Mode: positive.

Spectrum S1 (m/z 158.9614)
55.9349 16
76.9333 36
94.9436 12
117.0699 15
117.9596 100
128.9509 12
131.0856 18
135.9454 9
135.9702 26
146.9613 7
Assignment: Reads as inorganic or metal-containing ion. Confidence 0.80. tR 5.3 min.

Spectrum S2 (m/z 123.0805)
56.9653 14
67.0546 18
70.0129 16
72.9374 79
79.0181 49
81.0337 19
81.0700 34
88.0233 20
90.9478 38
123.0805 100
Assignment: C8H11O+; most likely C8H10O as [M+H]+. No structure assigned. tR 5.3 min.

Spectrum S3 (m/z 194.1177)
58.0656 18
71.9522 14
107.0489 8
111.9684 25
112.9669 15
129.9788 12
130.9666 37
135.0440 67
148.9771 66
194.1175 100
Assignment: Tentatively (4-carboxyphenyl)methyl-trimethylazanium, C[N+](C)(C)Cc1ccc(C(=O)O)cc1 (C11H16NO2, [M]+). tR 5.4 min.

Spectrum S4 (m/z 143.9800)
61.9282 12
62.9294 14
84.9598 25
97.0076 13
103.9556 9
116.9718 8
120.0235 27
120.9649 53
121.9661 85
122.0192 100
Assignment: Reads as inorganic or metal-containing ion. Confidence 0.80. tR 5.4 min.

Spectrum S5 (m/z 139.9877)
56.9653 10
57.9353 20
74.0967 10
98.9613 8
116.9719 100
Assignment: Reads as inorganic or metal-containing ion. This scan alone may not settle the call. Confidence 0.78. tR 5.4 min.

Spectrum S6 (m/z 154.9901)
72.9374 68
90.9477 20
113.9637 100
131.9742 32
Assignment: Reads as inorganic or metal-containing ion. Confidence 0.80. tR 5.4 min.

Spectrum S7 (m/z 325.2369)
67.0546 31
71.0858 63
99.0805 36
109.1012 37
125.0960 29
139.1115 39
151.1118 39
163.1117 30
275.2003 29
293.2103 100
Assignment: Tentatively the lipid FA 18:3;O2 methyl ester (C19H32O4, [M+H]+). Confidence 0.52. tR 5.4 min.
Peak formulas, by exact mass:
m/z 293.2103 C18H29O3+ (loss of CH4O)
m/z 275.2003 C18H27O2+ (loss of CH6O2)
m/z 163.1117 C11H15O+
m/z 151.1118 C10H15O+
m/z 139.1115 C9H15O+
m/z 125.0960 C8H13O+
m/z 109.1012 C8H13+
m/z 99.0805 C6H11O+
m/z 71.0858 C5H11+
m/z 67.0546 C5H7+

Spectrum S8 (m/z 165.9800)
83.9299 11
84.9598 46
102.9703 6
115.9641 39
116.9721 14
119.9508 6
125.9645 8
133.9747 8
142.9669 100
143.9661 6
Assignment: Reads as inorganic or metal-containing ion. Confidence 0.80. tR 5.5 min.

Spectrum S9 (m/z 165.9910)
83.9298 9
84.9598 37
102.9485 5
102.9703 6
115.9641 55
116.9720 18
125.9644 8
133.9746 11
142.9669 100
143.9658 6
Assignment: Reads as inorganic or metal-containing ion. Confidence 0.80. tR 5.5 min.

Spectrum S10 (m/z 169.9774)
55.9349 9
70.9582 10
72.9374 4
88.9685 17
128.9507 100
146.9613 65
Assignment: Reads as inorganic or metal-containing ion. Confidence 0.80. tR 5.5 min.

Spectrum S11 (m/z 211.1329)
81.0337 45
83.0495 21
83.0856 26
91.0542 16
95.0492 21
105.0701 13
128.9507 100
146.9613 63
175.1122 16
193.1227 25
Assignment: C12H19O3+; most likely C12H18O3 as [M+H]+. No structure assigned. Confidence 0.92. tR 5.5 min.
Peak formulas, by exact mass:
m/z 193.1227 C12H17O2+ (loss of H2O)
m/z 175.1122 C12H15O+ (loss of 2 H2O)
m/z 105.0701 C8H9+
m/z 95.0492 C6H7O+
m/z 91.0542 C7H7+
m/z 83.0856 C6H11+
m/z 83.0495 C5H7O+
m/z 81.0337 C5H5O+
Candidates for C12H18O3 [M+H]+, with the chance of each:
2-furan-octanoic acid, O=C(O)CCCCCCCc1ccco1 (0.44)
none of these (0.56)

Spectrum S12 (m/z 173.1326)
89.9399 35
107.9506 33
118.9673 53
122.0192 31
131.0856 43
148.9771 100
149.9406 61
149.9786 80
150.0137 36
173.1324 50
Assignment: The ion is C13H17+. This scan alone may not settle the call. Some main peaks are unassigned, so the spectrum may be mixed. tR 5.5 min.

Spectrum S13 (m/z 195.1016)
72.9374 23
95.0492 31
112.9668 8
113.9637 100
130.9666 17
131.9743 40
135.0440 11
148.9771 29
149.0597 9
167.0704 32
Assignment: C11H15O3+; most likely C11H14O3 as [M+H]+. No structure assigned. Some main peaks are unassigned, so the spectrum may be mixed. tR 5.5 min.

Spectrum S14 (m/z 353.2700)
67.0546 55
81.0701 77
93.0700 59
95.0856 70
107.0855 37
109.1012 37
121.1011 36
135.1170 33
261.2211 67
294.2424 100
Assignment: The ion is C21H37O4+. Likely class: Fatty Acyls. Confidence 1.00. tR 5.6 min.
Peak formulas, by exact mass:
m/z 261.2211 C18H29O+ (loss of C3H8O3)
m/z 135.1170 C10H15+
m/z 121.1011 C9H13+
m/z 109.1012 C8H13+
m/z 107.0855 C8H11+
m/z 95.0856 C7H11+
m/z 93.0700 C7H9+
m/z 81.0701 C6H9+
m/z 67.0546 C5H7+

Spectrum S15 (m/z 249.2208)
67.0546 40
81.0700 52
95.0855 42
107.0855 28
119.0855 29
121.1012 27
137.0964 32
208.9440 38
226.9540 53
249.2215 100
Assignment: The ion is C17H29O+. Confidence 1.00. tR 5.6 min.
Peak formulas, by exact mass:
m/z 249.2215 precursor
m/z 137.0964 C9H13O+
m/z 121.1012 C9H13+
m/z 119.0855 C9H11+
m/z 107.0855 C8H11+
m/z 95.0855 C7H11+
m/z 81.0700 C6H9+
m/z 67.0546 C5H7+

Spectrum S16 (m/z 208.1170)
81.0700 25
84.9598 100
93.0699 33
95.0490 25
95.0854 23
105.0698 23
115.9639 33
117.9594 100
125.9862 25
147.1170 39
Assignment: Fragments with one fitting formula: 147.1170 C11H15+, 105.0698 C8H9+, 95.0854 C7H11+, 93.0699 C7H9+, 81.0700 C6H9+. No confident formula. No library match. tR 5.6 min.

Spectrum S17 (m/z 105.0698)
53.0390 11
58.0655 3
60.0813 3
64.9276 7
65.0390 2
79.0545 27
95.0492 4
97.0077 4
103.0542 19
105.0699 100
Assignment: The ion is C8H9+. tR 5.6 min.

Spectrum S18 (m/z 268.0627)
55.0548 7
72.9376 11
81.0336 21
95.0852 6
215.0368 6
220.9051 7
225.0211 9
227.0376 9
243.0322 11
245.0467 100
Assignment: Likely iron adduct ion: FeC11H18NO3+. Confidence 0.57. tR 5.7 min.

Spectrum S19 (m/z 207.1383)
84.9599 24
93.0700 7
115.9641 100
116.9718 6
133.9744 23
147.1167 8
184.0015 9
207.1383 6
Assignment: Best ion formula, uncertain: C13H19O2+. Some main peaks are unassigned, so the spectrum may be mixed. tR 5.7 min.

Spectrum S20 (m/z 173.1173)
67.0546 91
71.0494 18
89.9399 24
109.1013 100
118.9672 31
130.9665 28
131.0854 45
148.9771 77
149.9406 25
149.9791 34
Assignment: C9H17O3+; most likely C9H16O3 as [M+H]+. No structure assigned. tR 5.7 min.

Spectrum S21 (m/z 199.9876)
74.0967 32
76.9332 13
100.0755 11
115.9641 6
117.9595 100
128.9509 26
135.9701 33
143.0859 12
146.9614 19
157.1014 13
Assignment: Reads as inorganic or metal-containing ion. Confidence 0.80. tR 5.7 min.

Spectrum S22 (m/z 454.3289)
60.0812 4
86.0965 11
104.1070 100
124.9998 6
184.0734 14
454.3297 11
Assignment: Likely the lipid LPC O-14:0 (C22H48NO6P, [M+H]+). Confidence 0.81. tR 5.7 min.
Peak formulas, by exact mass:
m/z 454.3297 precursor
m/z 184.0734 C5H15NO4P+
m/z 124.9998 C2H6O4P+
m/z 104.1070 C5H14NO+
m/z 86.0965 C5H12N+
m/z 60.0812 C3H10N+

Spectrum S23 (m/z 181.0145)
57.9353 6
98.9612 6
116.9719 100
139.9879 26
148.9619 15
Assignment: Reads as inorganic or metal-containing ion. Confidence 0.80. tR 5.8 min.

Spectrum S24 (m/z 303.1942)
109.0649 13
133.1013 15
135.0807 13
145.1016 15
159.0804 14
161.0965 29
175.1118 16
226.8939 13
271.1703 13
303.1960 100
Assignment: Best ion formula, uncertain: C19H27O3+. Confidence 0.80. tR 5.8 min.
Peak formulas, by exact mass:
m/z 303.1960 precursor
m/z 271.1703 C18H23O2+ (loss of CH4O)
m/z 175.1118 C12H15O+
m/z 161.0965 C11H13O+
m/z 159.0804 C11H11O+
m/z 145.1016 C11H13+
m/z 135.0807 C9H11O+
m/z 133.1013 C10H13+
m/z 109.0649 C7H9O+

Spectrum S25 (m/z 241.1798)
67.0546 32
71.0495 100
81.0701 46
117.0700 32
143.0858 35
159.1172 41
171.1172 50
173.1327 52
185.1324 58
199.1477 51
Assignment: Best ion formula, uncertain: C14H25O3+. Confidence 0.76. tR 5.8 min.
Peak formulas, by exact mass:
m/z 173.1327 C13H17+ (loss of CH8O3)
m/z 171.1172 C13H15+ (loss of CH10O3)
m/z 159.1172 C12H15+ (loss of C2H10O3)
m/z 143.0858 C11H11+ (loss of C3H14O3)
m/z 117.0700 C9H9+
m/z 81.0701 C6H9+
m/z 71.0495 C4H7O+
m/z 67.0546 C5H7+

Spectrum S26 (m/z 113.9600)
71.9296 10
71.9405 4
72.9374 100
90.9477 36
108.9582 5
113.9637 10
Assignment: Reads as inorganic or metal-containing ion. Confidence 0.80. tR 5.8 min.

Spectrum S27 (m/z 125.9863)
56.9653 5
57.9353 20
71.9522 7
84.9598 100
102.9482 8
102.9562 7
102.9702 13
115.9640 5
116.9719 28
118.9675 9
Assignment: Reads as inorganic or metal-containing ion. Confidence 0.80. tR 5.8 min.

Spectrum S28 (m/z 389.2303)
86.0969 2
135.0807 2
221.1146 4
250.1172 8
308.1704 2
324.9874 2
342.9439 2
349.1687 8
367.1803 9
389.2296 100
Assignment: Fragments with one fitting formula: 135.0807 C9H11O+, 86.0969 C5H12N+. Commonly read as 86.0969 (leucine or isoleucine immonium), though other structures fit. No confident formula. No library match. tR 5.9 min.

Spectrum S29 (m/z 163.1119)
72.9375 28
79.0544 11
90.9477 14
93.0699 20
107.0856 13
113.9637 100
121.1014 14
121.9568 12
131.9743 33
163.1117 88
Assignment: Best ion formula, uncertain: C11H15O+. Some main peaks are unassigned, so the spectrum may be mixed. tR 5.9 min.

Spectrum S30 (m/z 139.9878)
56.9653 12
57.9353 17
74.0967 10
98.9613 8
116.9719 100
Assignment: Reads as inorganic or metal-containing ion. Confidence 0.80. tR 5.9 min.

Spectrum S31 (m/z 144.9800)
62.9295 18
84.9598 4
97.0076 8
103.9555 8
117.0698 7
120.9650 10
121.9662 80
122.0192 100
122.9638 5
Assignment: Reads as inorganic or metal-containing ion. Confidence 0.80. tR 5.9 min.

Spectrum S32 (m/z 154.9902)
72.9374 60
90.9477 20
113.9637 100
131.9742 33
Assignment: Reads as inorganic or metal-containing ion. Confidence 0.80. tR 6.0 min.

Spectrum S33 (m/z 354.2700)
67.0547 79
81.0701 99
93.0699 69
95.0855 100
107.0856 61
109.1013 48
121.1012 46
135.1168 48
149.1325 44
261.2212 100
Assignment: Fragments with one fitting formula: 149.1325 C11H17+, 135.1168 C10H15+, 121.1012 C9H13+, 109.1013 C8H13+, 107.0856 C8H11+, 95.0855 C7H11+, 93.0699 C7H9+, 81.0701 C6H9+, 67.0547 C5H7+. No confident formula. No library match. tR 6.0 min.

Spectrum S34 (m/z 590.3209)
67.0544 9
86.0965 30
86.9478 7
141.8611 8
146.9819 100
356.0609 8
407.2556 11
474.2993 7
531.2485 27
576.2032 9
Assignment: Tentatively the lipid LPC 22:6 (C30H50NO7P, [M+Na]+). This scan alone may not settle the call. Confidence 0.57. tR 6.0 min.
Peak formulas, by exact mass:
m/z 531.2485 C27H41NaO7P+ (loss of C3H9N)
m/z 146.9819 C2H5NaO4P+
m/z 86.0965 C5H12N+
m/z 67.0544 C5H7+

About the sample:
Sample origin: Mus musculus
Acquired on: Q Exactive
Preparation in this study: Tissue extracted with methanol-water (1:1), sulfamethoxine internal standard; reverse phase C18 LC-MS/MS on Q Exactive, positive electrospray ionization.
Sex: female
Extract: methanol-water (1:1)
Method: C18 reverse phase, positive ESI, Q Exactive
Material: kidney
Data set: ABX 3D Mouse Plates 17-21
Accession: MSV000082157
